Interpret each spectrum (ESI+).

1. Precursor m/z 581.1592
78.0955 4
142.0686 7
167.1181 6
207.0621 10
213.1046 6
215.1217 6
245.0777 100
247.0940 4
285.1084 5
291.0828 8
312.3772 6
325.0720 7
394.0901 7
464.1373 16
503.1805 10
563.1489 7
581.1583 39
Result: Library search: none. Formula candidates: C29H29N2O9S+ (88% of fragment height). Observed at 230 s.

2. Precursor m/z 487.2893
86.0970 100 C5H12N+
133.0609 12 C4H9N2O3+
186.0874 10 C7H12N3O3+
197.1287 6 C10H17N2O2+
199.1806 6 C11H23N2O+
242.1501 31 C11H20N3O3+
246.1448 12 C10H20N3O4+
299.1719 5 C13H23N4O4+
327.2378 16
355.2357 7 C17H31N4O4+
487.2934 6 precursor
Result: Ion C21H39N6O7+, likely [M+H]+ of C21H38N6O7; structure open. Estimated probability 0.89. Observed at 248 s.

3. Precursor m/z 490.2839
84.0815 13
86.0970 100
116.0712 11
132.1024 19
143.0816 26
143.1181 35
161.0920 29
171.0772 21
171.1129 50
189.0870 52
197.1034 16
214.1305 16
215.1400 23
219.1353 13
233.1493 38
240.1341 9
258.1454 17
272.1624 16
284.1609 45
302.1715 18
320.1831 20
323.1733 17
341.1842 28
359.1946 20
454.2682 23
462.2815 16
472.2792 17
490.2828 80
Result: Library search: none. No formula scored well. By mass alone: 161.0920 C6H13N2O3+, 143.0816 C6H11N2O2+, 132.1024 C6H14NO2+, 116.0712 C5H10NO2+, 86.0970 C5H12N+, 84.0815 C5H10N+. Possible markers: 86.0970 (leucine or isoleucine immonium). Observed at 254 s.

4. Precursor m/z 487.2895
86.0970 100 C5H12N+
133.0610 10 C4H9N2O3+
197.1279 7
199.1809 5 C11H23N2O+
242.1502 37 C11H20N3O3+
246.1451 13 C10H20N3O4+
327.2395 15 C16H31N4O3+
355.2343 9 C17H31N4O4+
Result: Ion C21H39N6O7+, likely [M+H]+ of C21H38N6O7; structure open. Estimated probability 0.89. Observed at 255 s.

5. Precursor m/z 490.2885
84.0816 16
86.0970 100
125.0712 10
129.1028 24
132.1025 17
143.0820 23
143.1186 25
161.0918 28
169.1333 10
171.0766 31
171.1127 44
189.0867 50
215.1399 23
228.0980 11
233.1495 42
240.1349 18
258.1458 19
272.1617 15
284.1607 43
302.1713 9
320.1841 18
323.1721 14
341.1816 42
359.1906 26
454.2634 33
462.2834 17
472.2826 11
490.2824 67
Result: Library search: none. No formula scored well. By mass alone: 171.0766 C7H11N2O3+, 161.0918 C6H13N2O3+, 143.1186 C7H15N2O+, 143.0820 C6H11N2O2+, 132.1025 C6H14NO2+, 129.1028 C6H13N2O+, 86.0970 C5H12N+, 84.0816 C5H10N+. Possible markers: 86.0970 (leucine or isoleucine immonium), 84.0816 (lysine or pipecolate immonium). Observed at 256 s.

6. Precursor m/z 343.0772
84.0813 2 C5H10N+
86.0970 15 C5H12N+
110.0717 2
120.0807 4 C8H10N+
129.1023 3 C6H13N2O+
136.0758 3 C8H10NO+
175.1187 3
215.0823 5 C12H11N2O2+
233.0917 4 C12H13N2O3+
293.0401 2
325.0676 48 C14H17N2O3S2+ loss of H2O
343.0781 100 precursor
Result: Tentative composition C14H19N2O4S2+. A better scan would help confirm this. Estimated probability 0.58. Observed at 258 s.

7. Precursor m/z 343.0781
84.0813 11 C5H10N+
86.0970 28 C5H12N+
110.0716 4
120.0661 7 C4H10NO3+
120.0809 9 C8H10N+
129.1025 14 C6H13N2O+
132.1024 2 C6H14NO2+
136.0755 6 C8H10NO+
159.0915 3 C10H11N2+
170.0602 3 C11H8NO+
183.1494 5
211.1445 2 C11H19N2O2+
215.0825 6 C12H11N2O2+
233.0917 4 C12H13N2O3+
293.0402 2
325.0674 51 C14H17N2O3S2+ loss of H2O
343.0781 100 precursor
Result: Tentative composition C14H19N2O4S2+. A better scan would help confirm this. Estimated probability 0.74. Observed at 266 s.

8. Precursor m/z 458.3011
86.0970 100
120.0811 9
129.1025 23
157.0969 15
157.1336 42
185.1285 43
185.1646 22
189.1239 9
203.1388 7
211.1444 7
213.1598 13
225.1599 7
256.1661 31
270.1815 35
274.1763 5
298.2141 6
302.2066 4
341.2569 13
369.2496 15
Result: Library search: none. Formula candidates: C26H40N3O4+ (95% of fragment height). By mass alone: 120.0811 C8H10N+, 86.0970 C5H12N+. Possible markers: 86.0970 (leucine or isoleucine immonium). Observed at 268 s.

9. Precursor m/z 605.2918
120.0657 13 C4H10NO3+
120.0814 22 C8H10N+
130.0653 56 C9H8N+
130.0866 10 C6H12NO2+
159.0916 61 C10H11N2+
169.1337 22 C9H17N2O+
170.0601 69 C11H8NO+
171.1124 18 C8H15N2O2+
175.1079 13 C7H15N2O3+
181.0968 19 C9H13N2O2+
185.0926 19 C8H13N2O3+
197.1281 11 C10H17N2O2+
199.1090 20 C9H15N2O3+
203.1026 34 C8H15N2O4+
221.1132 13 C8H17N2O5+
239.1180 42 C15H15N2O+
243.0975 9 C10H15N2O5+
256.1457 21 C15H18N3O+
260.1253 10 C10H18N3O5+
282.1451 11 C13H20N3O4+
284.1393 18 C16H18N3O2+
286.1389 20
324.1355 9 C18H18N3O3+
350.1499 10 C20H20N3O3+
385.1889 27 C20H25N4O4+
419.2134 22 C17H31N4O8+
588.2659 10 C28H38N5O9+ loss of NH3
605.2926 100 precursor
Result: Ion C28H41N6O9+, likely [M+H]+ of C28H40N6O9; structure open. Estimated probability 0.90. Observed at 272 s.
Ranked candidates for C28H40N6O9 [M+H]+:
  CC(O)C(NC(=O)C(NC(=O)C(NC(=O)C1CCCN1C(=O)C(N)Cc1c[nH]c2ccccc12)C(C)O)C(C)O)C(=O)O (in silico) 0.21
  none of these 0.79

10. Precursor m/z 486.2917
84.0814 21 C5H10N+
86.0971 36 C5H12N+
115.0863 5 C5H11N2O+
120.0811 8 C8H10N+
127.0868 68 C6H11N2O+
129.1023 13 C6H13N2O+
132.1018 10 C6H14NO2+
136.0752 5 C8H10NO+
155.0815 100 C7H11N2O2+
169.1334 9 C9H17N2O+
171.1130 5 C8H15N2O2+
183.1494 17 C10H19N2O+
187.1452 5 C9H19N2O2+
197.1287 5 C10H17N2O2+
201.1232 14 C9H17N2O3+
211.1441 7 C11H19N2O2+
226.1552 12 C11H20N3O2+
233.1496 16 C10H21N2O4+
236.1393 6 C12H18N3O2+
242.1136 13 C10H16N3O4+
254.1497 22 C12H20N3O3+
300.1920 9 C14H26N3O4+
327.2027 8 C15H27N4O4+
337.1862 9 C16H25N4O4+
355.1981 26 C16H27N4O5+
373.2078 32 C16H29N4O6+
468.2829 10 C22H38N5O6+ loss of H2O
486.2944 48 precursor
Result: Ion C22H40N5O7+, likely [M+H]+ of C22H39N5O7; structure open. Estimated probability 0.74. Observed at 276 s.

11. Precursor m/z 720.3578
86.0970 100 C5H12N+
104.0534 10
136.0761 10 C8H10NO+
154.1593 9 C10H20N+
155.0815 20 C7H11N2O2+
157.1333 8 C8H17N2O+
169.1337 43 C9H17N2O+
173.1290 11 C8H17N2O2+
201.1241 15 C9H17N2O3+
203.0658 9 C7H11N2O5+
212.1033 10 C9H14N3O3+
217.1373 46
245.1316 17
247.0735 12 C13H7N6+
254.1505 13 C12H20N3O3+
283.1789 11
285.1999 9
298.1400 18 C13H20N3O5+
311.1719 8
316.0959 21
316.1499 9
396.2606 10
429.1811 16
429.2355 10
447.1906 15
532.2778 10
542.2661 9
550.2505 13
Result: Ion C33H50N7O11+, likely [M+H]+ of C33H49N7O11; structure open. A better scan would help confirm this. Estimated probability 0.85. Observed at 278 s.

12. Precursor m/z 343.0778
86.0970 3 C5H12N+
104.0169 3 C3H6NOS+
120.0810 3 C8H10N+
135.9886 3 C3H6NOS2+
208.0428 2 C10H10NO2S+
311.0519 49 C13H15N2O3S2+ loss of CH4O
325.0675 13 C14H17N2O3S2+ loss of H2O
343.0782 100 precursor
Result: Ion C14H19N2O4S2+, likely [M+H]+ of C14H18N2O4S2; structure open. Estimated probability 0.72. Observed at 281 s.

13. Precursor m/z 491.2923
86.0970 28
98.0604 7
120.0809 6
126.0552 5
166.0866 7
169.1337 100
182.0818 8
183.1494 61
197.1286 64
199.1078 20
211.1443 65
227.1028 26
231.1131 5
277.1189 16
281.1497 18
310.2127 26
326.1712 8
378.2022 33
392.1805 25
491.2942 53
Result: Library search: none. No formula scored well. By mass alone: 120.0809 C8H10N+, 98.0604 C5H8NO+, 86.0970 C5H12N+. Possible markers: 86.0970 (leucine or isoleucine immonium). Observed at 282 s.

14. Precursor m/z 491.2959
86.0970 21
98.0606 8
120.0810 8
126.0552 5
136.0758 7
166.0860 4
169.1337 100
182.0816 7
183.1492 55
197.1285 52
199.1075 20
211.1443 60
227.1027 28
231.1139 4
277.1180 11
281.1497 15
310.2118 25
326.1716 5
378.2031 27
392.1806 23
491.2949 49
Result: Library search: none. Formula candidates: C23H43N2O9+ (92% of fragment height). By mass alone: 120.0810 C8H10N+, 98.0606 C5H8NO+, 86.0970 C5H12N+. Possible markers: 86.0970 (leucine or isoleucine immonium). Observed at 283 s.

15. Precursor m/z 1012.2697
137.0231 17 C7H5O3+
157.0605 17 C6H9N2O3+
160.8354 4
178.0503 9 C9H8NO3+
179.0344 33 C9H7O4+
196.0609 17 C9H10NO4+
206.0456 11 C10H8NO4+
215.0350 7 C12H7O4+
220.0616 5 C11H10NO4+
224.0556 100 C10H10NO5+
233.0443 5 C12H9O5+
238.0703 10 C11H12NO5+
245.0443 6 C13H9O5+
248.0552 8 C12H10NO5+
263.0550 16 C13H11O6+
266.0661 90 C12H12NO6+
281.0653 5 C13H13O7+
290.0667 10 C14H12NO6+
293.0760 7 C13H13N2O6+
299.0772 18 C13H15O8+
302.0674 11 C15H12NO6+
304.0822 6 C15H14NO6+
332.0776 26 C16H14NO7+
335.0887 4 C15H15N2O7+
350.0882 5 C16H16NO8+
368.0968 4 C16H18NO9+
386.1075 13 C16H20NO10+
489.1129 10
Result: [M+H]+ of C42H49N3O26; a weak lead is O=C(NC(COC(=O)C(COC(=O)C(CO)NC(=O)c1cc(C2OC(CO)C(O)C(O)C2O)cc(O)c1O)NC(=O)c1cc(C2OC(CO)C(O)C(O)C2O)cc(O)c1O)C(=O)O)c1cccc(O)c1O or something close to it. Estimated probability 0.51. Observed at 285 s.
Ranked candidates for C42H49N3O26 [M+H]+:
  O=C(NC(COC(=O)C(COC(=O)C(CO)NC(=O)c1cccc(O)c1O)NC(=O)c1cc(C2OC(CO)C(O)C(O)C2O)cc(O)c1O)C(=O)O)c1cc(C2OC(CO)C(O)C(O)C2O)cc(O)c1O 0.30
  O=C(NC(COC(=O)C(COC(=O)C(CO)NC(=O)c1cc(C2OC(CO)C(O)C(O)C2O)cc(O)c1O)NC(=O)c1cc(C2OC(CO)C(O)C(O)C2O)cc(O)c1O)C(=O)O)c1cccc(O)c1O 0.14
  none of these 0.56

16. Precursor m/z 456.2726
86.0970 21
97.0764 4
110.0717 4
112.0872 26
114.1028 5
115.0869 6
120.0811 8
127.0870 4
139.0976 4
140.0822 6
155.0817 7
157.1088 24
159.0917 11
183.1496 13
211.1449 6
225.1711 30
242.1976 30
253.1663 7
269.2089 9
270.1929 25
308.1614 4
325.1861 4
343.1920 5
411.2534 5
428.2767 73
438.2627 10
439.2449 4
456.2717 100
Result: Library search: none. Formula candidates: C23H34N7O3+ (100% of fragment height). Losses from the precursor: H2O to 438.2627. By mass alone: 159.0917 C10H11N2+, 127.0870 C6H11N2O+, 120.0811 C8H10N+, 115.0869 C5H11N2O+, 97.0764 C5H9N2+, 86.0970 C5H12N+. Possible markers: 86.0970 (leucine or isoleucine immonium). Observed at 285 s.

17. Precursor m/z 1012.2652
137.0236 10 C7H5O3+
157.0613 9 C6H9N2O3+
178.0505 10 C9H8NO3+
179.0341 33 C9H7O4+
196.0613 9 C9H10NO4+
206.0458 7 C10H8NO4+
224.0554 100 C10H10NO5+
224.0778 5 C7H14NO7+
233.0453 7 C12H9O5+
238.0721 11 C11H12NO5+
245.0459 8 C13H9O5+
248.0568 6 C12H10NO5+
263.0547 14 C13H11O6+
266.0657 76 C12H12NO6+
281.0657 5 C13H13O7+
290.0676 9 C14H12NO6+
293.0778 5 C13H13N2O6+
299.0761 14 C13H15O8+
302.0667 6 C15H12NO6+
304.0814 5 C15H14NO6+
332.0766 21 C16H14NO7+
368.0981 7 C16H18NO9+
386.1067 14
489.1172 6
Result: [M+H]+ of C42H49N3O26; a weak lead is O=C(NC(COC(=O)C(COC(=O)C(CO)NC(=O)c1cc(C2OC(CO)C(O)C(O)C2O)cc(O)c1O)NC(=O)c1cc(C2OC(CO)C(O)C(O)C2O)cc(O)c1O)C(=O)O)c1cccc(O)c1O or something close to it. Estimated probability 0.50. Observed at 285 s.
Ranked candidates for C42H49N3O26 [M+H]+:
  O=C(NC(COC(=O)C(COC(=O)C(CO)NC(=O)c1cccc(O)c1O)NC(=O)c1cc(C2OC(CO)C(O)C(O)C2O)cc(O)c1O)C(=O)O)c1cc(C2OC(CO)C(O)C(O)C2O)cc(O)c1O 0.30
  O=C(NC(COC(=O)C(COC(=O)C(CO)NC(=O)c1cc(C2OC(CO)C(O)C(O)C2O)cc(O)c1O)NC(=O)c1cc(C2OC(CO)C(O)C(O)C2O)cc(O)c1O)C(=O)O)c1cccc(O)c1O 0.14
  none of these 0.56

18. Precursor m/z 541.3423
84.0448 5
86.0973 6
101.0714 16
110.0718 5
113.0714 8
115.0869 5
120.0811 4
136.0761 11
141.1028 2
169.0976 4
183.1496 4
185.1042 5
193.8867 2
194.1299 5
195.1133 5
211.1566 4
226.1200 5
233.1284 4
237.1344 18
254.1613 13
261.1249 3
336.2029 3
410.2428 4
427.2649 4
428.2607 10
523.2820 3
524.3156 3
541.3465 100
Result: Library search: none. No formula scored well. Losses from the precursor: NH3 to 524.3156. By mass alone: 141.1028 C7H13N2O+, 136.0761 C8H10NO+, 120.0811 C8H10N+, 115.0869 C5H11N2O+, 113.0714 C5H9N2O+, 101.0714 C4H9N2O+, 86.0973 C5H12N+, 84.0448 C4H6NO+. Possible markers: 136.0761 (tyrosine immonium), 120.0811 (phenylalanine immonium), 86.0973 (leucine or isoleucine immonium). Observed at 287 s.

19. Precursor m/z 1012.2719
137.0241 4 C7H5O3+
157.0609 13 C6H9N2O3+
179.0344 22 C9H7O4+
196.0600 6 C9H10NO4+
201.9992 4 C6H4NO7+
203.0345 4 C11H7O4+
206.0417 4 C5H8N3O6+
220.0602 7 C11H10NO4+
224.0554 100 C10H10NO5+
233.0430 4
237.8409 4
238.0714 6 C11H12NO5+
248.0547 7 C12H10NO5+
254.0150 4 C6H8NO10+
263.0558 13 C13H11O6+
266.0662 48 C12H12NO6+
290.0653 10 C14H12NO6+
299.0771 10 C13H15O8+
302.2774 4
304.0804 6
332.0768 10 C16H14NO7+
386.1093 9 C16H20NO10+
531.1238 5
661.7278 5
674.8757 5
Result: Ion C42H50N3O26+, likely [M+H]+ of C42H49N3O26; structure open. Estimated probability 0.76. Observed at 289 s.
Ranked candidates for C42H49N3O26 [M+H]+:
  O=C(NC(COC(=O)C(COC(=O)C(CO)NC(=O)c1cccc(O)c1O)NC(=O)c1cc(C2OC(CO)C(O)C(O)C2O)cc(O)c1O)C(=O)O)c1cc(C2OC(CO)C(O)C(O)C2O)cc(O)c1O 0.30
  O=C(NC(COC(=O)C(COC(=O)C(CO)NC(=O)c1cc(C2OC(CO)C(O)C(O)C2O)cc(O)c1O)NC(=O)c1cc(C2OC(CO)C(O)C(O)C2O)cc(O)c1O)C(=O)O)c1cccc(O)c1O 0.14
  none of these 0.56

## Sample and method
Organism: Escherichia coli
MS platform: Q Exactive
Preparation in this study: Culture extracts and standards analysed by LC-MS on a Q Exactive, native mode or chelomics mode with post-column metal (Fe, Cu, Zn) addition.
Material: culture extract
Method: chelomics
Treatment: domoic acid
Strain: Nissle
Study: 01212021 Chelomics-versus-native-metabolomics benchmarking data
Tags: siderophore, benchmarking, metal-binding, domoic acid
